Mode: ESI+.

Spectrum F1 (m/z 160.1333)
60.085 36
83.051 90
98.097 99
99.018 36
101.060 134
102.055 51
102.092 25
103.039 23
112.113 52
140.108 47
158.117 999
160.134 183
Composition C8H18NO2+; not identified further. Retention time: 22 s.

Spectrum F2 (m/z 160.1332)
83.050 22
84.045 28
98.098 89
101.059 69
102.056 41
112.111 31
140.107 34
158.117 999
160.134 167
Composition C8H18NO2+; not identified further. Retention time: 24 s.

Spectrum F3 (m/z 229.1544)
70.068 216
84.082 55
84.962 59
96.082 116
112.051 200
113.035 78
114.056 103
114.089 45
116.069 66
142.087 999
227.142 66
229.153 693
Fragments with one fitting formula: 142.087 C7H12NO2+, 113.035 C4H5N2O2+. Formula candidates: C11H21N2O3+ (score 0.16, explains 32%). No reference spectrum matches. Retention time: 33 s.

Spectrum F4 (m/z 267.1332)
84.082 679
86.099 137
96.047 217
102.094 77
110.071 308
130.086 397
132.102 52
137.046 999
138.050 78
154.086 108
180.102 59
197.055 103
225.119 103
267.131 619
Fragments with one fitting formula: 132.102 C6H14NO2+, 130.086 C6H12NO2+, 110.071 C5H8N3+. No formula scored well. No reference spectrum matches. Retention time: 34 s.

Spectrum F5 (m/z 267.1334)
84.082 608
84.962 82
85.067 52
96.045 364 C5H6NO+ (C8H13NO3 lost)
110.072 368
126.091 64 C7H12NO+ (C6H7NO3 lost)
130.086 314 C6H12NO2+ (C7H7NO2 lost)
137.046 999 C7H7NO2+•
152.057 60
172.097 68 C8H14NO3+ (C5H5NO lost)
180.103 89 C10H14NO2+ (C3H5NO2 lost)
192.035 55
225.124 109 C11H17N2O3+ (C2H2O lost)
267.134 519 C13H19N2O4+ (precursor)
Composition C13H19N2O4+; not identified further. A better scan would help confirm this. Confidence 0.93. Retention time: 36 s.
Possible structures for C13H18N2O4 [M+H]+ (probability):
CC(=O)NC(CCCCn1ccc(=O)cc1)C(=O)O (in silico) 0.10
CC(=O)NC(CCCC[n+]1cccc(O)c1)C(=O)[O-] (in silico) 0.03
other 0.87

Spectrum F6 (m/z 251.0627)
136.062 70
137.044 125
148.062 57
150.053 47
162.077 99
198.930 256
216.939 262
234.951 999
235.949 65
No formula scored well. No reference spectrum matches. Retention time: 47 s.

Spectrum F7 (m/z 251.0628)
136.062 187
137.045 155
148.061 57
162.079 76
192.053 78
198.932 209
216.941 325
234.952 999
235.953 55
No formula scored well. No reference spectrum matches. Retention time: 49 s.

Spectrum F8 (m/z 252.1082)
120.082 53 C8H10N+ (C2H4N4O3 lost)
136.062 999 C5H6N5+ (C5H8O3 lost)
137.046 408 C5H5N4O+ (C5H9NO2 lost)
144.046 39
158.928 37
176.933 51
198.929 179
216.940 240
232.086 42
234.951 765
235.948 69
236.949 77
Tentatively Deoxyadenosine, Nc1ncnc2c1ncn2C1CC(O)C(CO)O1 (C10H13N5O3, [M+H]+). Confidence 0.63. Retention time: 63 s.
Possible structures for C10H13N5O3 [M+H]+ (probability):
Deoxyadenosine, Nc1ncnc2c1ncn2C1CC(O)C(CO)O1 0.63
cordycepin, Nc1ncnc2c1ncn2C1OC(CO)CC1O 0.05
5'-deoxyadenosine, CC1OC(n2cnc3c(N)ncnc32)C(O)C1O 0.04
other 0.28

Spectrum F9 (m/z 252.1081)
119.037 99
120.081 39
122.059 60
136.062 999 C5H6N5+ (C5H8O3 lost)
137.045 380 C5H5N4O+ (C5H9NO2 lost)
163.049 42
180.922 35
198.930 174
216.941 230
234.952 683
235.951 88
236.951 52
Tentatively Deoxyadenosine, Nc1ncnc2c1ncn2C1CC(O)C(CO)O1 (C10H13N5O3, [M+H]+). Confidence 0.63. Retention time: 65 s.
Possible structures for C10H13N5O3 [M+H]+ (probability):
Deoxyadenosine, Nc1ncnc2c1ncn2C1CC(O)C(CO)O1 0.63
cordycepin, Nc1ncnc2c1ncn2C1OC(CO)CC1O 0.05
5'-deoxyadenosine, CC1OC(n2cnc3c(N)ncnc32)C(O)C1O 0.04
other 0.28

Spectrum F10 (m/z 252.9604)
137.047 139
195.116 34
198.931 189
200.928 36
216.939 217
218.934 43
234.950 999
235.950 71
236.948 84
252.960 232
Likely inorganic or metal-containing ion. Confidence 0.80. Retention time: 96 s.

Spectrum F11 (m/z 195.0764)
92.051 409
107.049 75 C7H7O+ (C2H4N2O2 lost)
120.045 999 C7H6NO+ (C2H5NO2 lost)
121.048 134
134.943 114
135.045 222
152.950 77
158.974 62
174.975 86
186.933 84
Tentatively 4-Aminohippuric acid, Nc1ccc(C(=O)NCC(=O)O)cc1 (C9H10N2O3, [M+H]+). The call may need more than this one scan. Confidence 0.57. Retention time: 119 s.
Possible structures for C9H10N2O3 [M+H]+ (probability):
4-Aminohippuric acid, Nc1ccc(C(=O)NCC(=O)O)cc1 0.57
other 0.43

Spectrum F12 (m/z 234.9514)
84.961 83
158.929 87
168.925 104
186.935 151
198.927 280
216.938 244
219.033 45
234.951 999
Likely inorganic or metal-containing ion. Confidence 0.80. Retention time: 123 s.

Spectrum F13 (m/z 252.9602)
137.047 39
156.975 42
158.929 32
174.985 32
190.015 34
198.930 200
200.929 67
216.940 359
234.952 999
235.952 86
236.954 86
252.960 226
Likely inorganic or metal-containing ion. Confidence 0.80. Retention time: 130 s.

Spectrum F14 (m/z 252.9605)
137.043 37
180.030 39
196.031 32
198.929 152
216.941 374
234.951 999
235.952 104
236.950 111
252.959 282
Likely inorganic or metal-containing ion. Confidence 0.80. Retention time: 135 s.

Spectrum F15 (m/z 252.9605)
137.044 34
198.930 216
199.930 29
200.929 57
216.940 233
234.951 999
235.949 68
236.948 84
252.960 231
Likely inorganic or metal-containing ion. Confidence 0.80. Retention time: 137 s.

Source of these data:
Sample origin: Mus musculus
MS platform: maXis
Preparation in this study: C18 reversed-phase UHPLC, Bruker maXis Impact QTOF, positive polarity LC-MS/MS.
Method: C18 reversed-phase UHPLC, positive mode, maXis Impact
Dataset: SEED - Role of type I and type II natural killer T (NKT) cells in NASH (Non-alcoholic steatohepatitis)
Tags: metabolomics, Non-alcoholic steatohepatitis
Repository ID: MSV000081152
